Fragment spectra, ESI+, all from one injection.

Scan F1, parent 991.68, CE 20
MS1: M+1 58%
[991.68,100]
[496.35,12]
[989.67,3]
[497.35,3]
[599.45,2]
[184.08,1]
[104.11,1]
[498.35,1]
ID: Tentative composition C48H101N2O14P2+. Another ion of the same compound would help confirm this. Retention time: 263 s.

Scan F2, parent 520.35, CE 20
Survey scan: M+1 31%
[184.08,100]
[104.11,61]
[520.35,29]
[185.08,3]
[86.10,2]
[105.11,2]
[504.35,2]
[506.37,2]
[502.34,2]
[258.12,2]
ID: Tentative composition C26H50NO9+. The call may need more than this one scan. Retention time: 269 s.

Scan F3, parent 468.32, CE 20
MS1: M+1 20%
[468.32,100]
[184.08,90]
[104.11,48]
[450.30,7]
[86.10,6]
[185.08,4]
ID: Tentative composition C26H44NO6+. The selected precursor is its M+2 isotope peak. Retention time: 270 s.

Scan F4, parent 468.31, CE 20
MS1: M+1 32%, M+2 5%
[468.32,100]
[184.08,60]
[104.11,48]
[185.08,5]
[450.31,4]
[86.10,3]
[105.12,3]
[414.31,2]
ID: Tentative composition C26H44NO6+. The selected precursor is its M+2 isotope peak. Retention time: 285 s.

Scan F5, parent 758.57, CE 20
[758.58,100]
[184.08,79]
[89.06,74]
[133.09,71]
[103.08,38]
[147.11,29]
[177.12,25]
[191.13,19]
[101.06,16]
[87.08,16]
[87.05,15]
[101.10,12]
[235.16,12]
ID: Composition C42H81NO8P+; not identified further. This scan alone may not settle the call. The spectrum may be mixed. Retention time: 311 s.

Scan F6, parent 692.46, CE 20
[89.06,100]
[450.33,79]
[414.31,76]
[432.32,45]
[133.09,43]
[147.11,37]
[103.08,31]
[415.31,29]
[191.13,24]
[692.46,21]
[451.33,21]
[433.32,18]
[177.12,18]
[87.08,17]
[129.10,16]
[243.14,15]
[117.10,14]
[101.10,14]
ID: Tentative composition C35H66NO12+. The call may need more than this one scan. The spectrum may be mixed. Retention time: 317 s.

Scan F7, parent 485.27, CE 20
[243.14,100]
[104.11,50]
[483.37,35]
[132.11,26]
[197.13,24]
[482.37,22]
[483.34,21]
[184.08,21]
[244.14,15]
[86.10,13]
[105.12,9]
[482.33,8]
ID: Tentative composition C21H37N6O7+. The call may need more than this one scan. Retention time: 321 s.

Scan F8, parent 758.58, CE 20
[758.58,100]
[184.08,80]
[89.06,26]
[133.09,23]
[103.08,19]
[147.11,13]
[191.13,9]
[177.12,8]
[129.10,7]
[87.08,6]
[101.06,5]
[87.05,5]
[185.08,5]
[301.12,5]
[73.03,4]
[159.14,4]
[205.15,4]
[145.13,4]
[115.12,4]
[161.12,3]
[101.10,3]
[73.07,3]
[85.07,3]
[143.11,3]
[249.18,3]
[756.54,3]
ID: Composition C42H81NO8P+; not identified further. This scan alone may not settle the call. The spectrum may be mixed. Retention time: 325 s.

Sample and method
Species: Homo sapiens
Acquired on: Bruker Impact II QqTOF
Study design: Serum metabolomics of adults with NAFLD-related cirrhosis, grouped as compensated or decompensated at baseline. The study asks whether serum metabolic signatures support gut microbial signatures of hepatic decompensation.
Run details: material: serum; method: HILIC; SeQuant ZIC-pHILIC Column; Bruker Impact II QqTOF; clinical group: compensated NAFLD-related cirrhosis; chromatography: HILIC; SeQuant ZIC-pHILIC Column
Dataset: Cirrhosis-related metabolomics study
